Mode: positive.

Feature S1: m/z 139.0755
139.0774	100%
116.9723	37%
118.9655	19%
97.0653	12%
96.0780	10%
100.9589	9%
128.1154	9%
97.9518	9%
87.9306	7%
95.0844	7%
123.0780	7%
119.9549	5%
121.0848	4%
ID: Precursor loses C2H2O to 97.0653, CO2 to 95.0844. By mass alone: 97.0653 C6H9O+. Retention time: 8.6 min.

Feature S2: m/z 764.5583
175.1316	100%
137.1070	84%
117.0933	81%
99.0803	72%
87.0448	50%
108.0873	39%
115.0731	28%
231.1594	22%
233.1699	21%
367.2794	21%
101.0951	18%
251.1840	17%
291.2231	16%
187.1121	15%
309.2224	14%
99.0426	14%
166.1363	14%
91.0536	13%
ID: By mass alone: 137.1070 C8H13N2+, 91.0536 C7H7+, 87.0448 C4H7O2+. Retention time: 8.4 min.

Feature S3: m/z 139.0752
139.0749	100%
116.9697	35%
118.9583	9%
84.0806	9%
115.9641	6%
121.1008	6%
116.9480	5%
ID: No confident match or formula. Retention time: 8.6 min.

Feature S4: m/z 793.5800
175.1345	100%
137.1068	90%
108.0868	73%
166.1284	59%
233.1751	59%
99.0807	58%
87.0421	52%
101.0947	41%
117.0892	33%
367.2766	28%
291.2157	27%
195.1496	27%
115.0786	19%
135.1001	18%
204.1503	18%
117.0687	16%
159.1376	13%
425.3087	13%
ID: By mass alone: 137.1068 C8H13N2+, 99.0807 C6H11O+. Retention time: 8.6 min.

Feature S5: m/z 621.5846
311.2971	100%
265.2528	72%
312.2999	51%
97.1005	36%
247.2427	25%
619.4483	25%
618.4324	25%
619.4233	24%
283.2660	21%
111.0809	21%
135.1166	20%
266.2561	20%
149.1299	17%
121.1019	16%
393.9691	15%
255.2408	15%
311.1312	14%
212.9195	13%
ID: Best ion formula, uncertain: C40H77O4+. Retention time: 8.7 min.

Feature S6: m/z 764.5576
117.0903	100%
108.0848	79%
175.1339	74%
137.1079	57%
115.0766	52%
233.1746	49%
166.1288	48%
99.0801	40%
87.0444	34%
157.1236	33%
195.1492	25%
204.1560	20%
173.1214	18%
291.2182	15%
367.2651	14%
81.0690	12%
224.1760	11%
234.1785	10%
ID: By mass alone: 137.1079 C8H13N2+, 87.0444 C4H7O2+, 81.0690 C6H9+. Retention time: 8.4 min.

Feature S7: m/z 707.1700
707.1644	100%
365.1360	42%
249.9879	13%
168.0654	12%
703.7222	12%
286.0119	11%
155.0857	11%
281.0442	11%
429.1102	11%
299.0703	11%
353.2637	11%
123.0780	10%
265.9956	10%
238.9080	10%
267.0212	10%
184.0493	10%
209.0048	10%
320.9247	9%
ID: By mass alone: 155.0857 C12H11+. Retention time: 8.5 min.

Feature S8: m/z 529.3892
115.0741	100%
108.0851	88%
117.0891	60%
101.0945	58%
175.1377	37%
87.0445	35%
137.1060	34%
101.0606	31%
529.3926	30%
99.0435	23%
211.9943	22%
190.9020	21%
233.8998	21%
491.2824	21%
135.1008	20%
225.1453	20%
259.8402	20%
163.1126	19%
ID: Best ion formula, uncertain: C33H53O5+. This scan alone may not settle the call. Some main peaks are unassigned, so the spectrum may be mixed. Retention time: 8.7 min.

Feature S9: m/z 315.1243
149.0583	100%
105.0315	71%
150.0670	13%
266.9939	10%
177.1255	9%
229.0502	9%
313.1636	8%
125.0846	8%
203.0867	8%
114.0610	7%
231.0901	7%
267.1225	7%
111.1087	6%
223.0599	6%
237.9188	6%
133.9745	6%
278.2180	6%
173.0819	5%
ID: [M+H]+ of C18H18O5; probably Diethylene glycol dibenzoate, O=C(OCCOCCOC(=O)c1ccccc1)c1ccccc1 or a near isomer. Retention time: 8.4 min.
Fragment ions: 229.0502 = C13H9O4+ (loss of C5H10O); 223.0599 = C11H11O5+ (loss of C7H8); 150.0670 = C9H10O2+•; 149.0583 = C9H9O2+ (loss of C9H10O3)
Ranked candidates for C18H18O5 [M+H]+: 0.42 Diethylene glycol dibenzoate, O=C(OCCOCCOC(=O)c1ccccc1)c1ccccc1; 0.58 something else

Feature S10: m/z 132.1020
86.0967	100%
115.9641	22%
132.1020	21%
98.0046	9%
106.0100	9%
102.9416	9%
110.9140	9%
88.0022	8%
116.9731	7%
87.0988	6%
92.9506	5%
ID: [M+H]+ of C6H13NO2; a weak lead is Leucine, CC(C)CC(N)C(=O)O or something close to it. Class: Carboxylic acids and derivatives. Retention time: 8.4 min.
Fragment ions: 132.1020 = C6H14NO2+ (precursor); 86.0967 = C5H12N+ (loss of CH2O2)
Ranked candidates for C6H13NO2 [M+H]+: 0.51 Leucine, CC(C)CC(N)C(=O)O; 0.07 Isoleucine, CCC(C)C(N)C(=O)O; 0.42 something else

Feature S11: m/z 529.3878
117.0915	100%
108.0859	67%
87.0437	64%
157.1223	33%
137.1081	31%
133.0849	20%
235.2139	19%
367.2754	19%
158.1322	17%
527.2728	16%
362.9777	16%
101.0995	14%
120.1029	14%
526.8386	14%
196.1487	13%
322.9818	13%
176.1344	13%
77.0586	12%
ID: Best ion formula, uncertain: C33H53O5+. This scan alone may not settle the call. Some main peaks are unassigned, so the spectrum may be mixed. Retention time: 8.7 min.

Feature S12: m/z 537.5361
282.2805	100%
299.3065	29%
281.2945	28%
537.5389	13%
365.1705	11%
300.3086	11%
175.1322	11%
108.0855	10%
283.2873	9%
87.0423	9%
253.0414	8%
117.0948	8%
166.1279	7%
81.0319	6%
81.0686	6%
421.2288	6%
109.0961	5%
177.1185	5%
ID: Best ion formula, uncertain: C34H69N2O2+. This scan alone may not settle the call. Retention time: 8.7 min.

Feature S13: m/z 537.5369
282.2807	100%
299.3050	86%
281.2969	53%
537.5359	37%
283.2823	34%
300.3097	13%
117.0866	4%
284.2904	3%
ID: Composition C34H69N2O2+; not identified further. This scan alone may not settle the call. Retention time: 8.4 min.

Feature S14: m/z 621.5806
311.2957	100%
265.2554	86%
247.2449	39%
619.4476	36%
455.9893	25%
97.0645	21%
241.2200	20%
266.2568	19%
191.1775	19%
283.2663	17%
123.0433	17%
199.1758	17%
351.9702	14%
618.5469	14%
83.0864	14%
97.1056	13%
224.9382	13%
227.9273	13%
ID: Best ion formula, uncertain: C40H77O4+. Retention time: 8.8 min.

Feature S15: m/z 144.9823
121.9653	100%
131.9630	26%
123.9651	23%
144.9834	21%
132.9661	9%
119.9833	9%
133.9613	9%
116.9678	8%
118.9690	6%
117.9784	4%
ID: Likely inorganic or metal-containing ion. Retention time: 8.5 min.

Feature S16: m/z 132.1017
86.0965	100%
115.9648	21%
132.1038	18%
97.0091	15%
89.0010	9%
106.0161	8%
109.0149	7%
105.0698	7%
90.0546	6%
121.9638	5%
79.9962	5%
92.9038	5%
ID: [M+H]+ of C6H13NO2; a weak lead is Leucine, CC(C)CC(N)C(=O)O or something close to it. Class: Carboxylic acids and derivatives. Retention time: 8.5 min.
Fragment ions: 90.0546 = C3H8NO2+ (loss of C3H6); 86.0965 = C5H12N+ (loss of CH2O2)
Ranked candidates for C6H13NO2 [M+H]+: 0.51 Leucine, CC(C)CC(N)C(=O)O; 0.07 Isoleucine, CCC(C)C(N)C(=O)O; 0.42 something else

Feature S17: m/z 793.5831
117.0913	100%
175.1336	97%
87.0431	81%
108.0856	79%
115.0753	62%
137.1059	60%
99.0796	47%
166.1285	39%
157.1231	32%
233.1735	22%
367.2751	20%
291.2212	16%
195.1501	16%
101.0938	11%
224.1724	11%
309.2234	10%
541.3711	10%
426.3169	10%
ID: By mass alone: 117.0913 C6H13O2+, 87.0431 C4H7O2+. Retention time: 8.6 min.

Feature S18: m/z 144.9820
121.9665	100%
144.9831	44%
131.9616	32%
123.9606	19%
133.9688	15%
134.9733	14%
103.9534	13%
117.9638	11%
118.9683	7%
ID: Likely inorganic or metal-containing ion. Retention time: 8.5 min.

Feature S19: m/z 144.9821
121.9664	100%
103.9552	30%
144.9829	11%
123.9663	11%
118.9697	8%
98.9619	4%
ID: Likely inorganic or metal-containing ion. Retention time: 8.4 min.

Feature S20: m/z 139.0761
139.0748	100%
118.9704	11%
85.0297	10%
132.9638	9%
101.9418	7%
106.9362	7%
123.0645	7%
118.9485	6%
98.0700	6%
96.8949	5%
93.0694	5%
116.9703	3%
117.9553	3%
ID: Composition C8H11O2+; not identified further. This scan alone may not settle the call. Retention time: 8.5 min.

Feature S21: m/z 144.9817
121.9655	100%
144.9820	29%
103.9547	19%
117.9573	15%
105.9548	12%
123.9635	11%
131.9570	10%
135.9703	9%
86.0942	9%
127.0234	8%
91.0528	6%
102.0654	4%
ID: Likely inorganic or metal-containing ion. Retention time: 8.5 min.

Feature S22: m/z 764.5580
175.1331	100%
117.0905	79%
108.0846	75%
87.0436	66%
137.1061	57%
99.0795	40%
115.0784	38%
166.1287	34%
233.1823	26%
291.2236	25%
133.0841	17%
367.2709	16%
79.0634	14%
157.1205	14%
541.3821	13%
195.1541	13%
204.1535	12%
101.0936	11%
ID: By mass alone: 87.0436 C4H7O2+. Retention time: 8.4 min.

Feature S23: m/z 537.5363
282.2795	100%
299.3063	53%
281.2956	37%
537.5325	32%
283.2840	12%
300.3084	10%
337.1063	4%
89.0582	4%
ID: [M+H]+ of C34H68N2O2; a weak lead is N-[2-(hexadecanoylamino)ethyl]hexadecanamide, CCCCCCCCCCCCCCCC(=O)NCCNC(=O)CCCCCCCCCCCCCCC or something close to it. Class: Fatty Acyls. This scan alone may not settle the call. Retention time: 8.4 min.
Fragment ions: 537.5325 = C34H69N2O2+ (precursor); 299.3063 = C18H39N2O+; 282.2795 = C18H36NO+; 281.2956 = C18H37N2+
Ranked candidates for C34H68N2O2 [M+H]+: 0.63 N-[2-(hexadecanoylamino)ethyl]hexadecanamide, CCCCCCCCCCCCCCCC(=O)NCCNC(=O)CCCCCCCCCCCCCCC; 0.37 something else

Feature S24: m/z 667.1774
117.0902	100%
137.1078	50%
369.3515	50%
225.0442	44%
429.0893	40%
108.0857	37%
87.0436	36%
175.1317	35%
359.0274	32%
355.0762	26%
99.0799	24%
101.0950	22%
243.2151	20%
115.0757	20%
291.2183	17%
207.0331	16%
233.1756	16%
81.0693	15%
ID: Likely siloxane background ion. This scan alone may not settle the call. Retention time: 8.5 min.

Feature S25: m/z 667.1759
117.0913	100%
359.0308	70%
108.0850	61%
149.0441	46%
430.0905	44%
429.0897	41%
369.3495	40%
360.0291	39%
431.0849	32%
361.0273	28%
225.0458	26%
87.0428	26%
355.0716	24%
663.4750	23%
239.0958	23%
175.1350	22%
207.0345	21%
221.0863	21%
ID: Likely siloxane background ion. This scan alone may not settle the call. Retention time: 8.5 min.

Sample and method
Species: Homo sapiens
Instrument: maXis
Sample: extract: 90% EtOH; treatment: antibiotic use within <1 week; material: stool; clinical group: vaginal birth
Data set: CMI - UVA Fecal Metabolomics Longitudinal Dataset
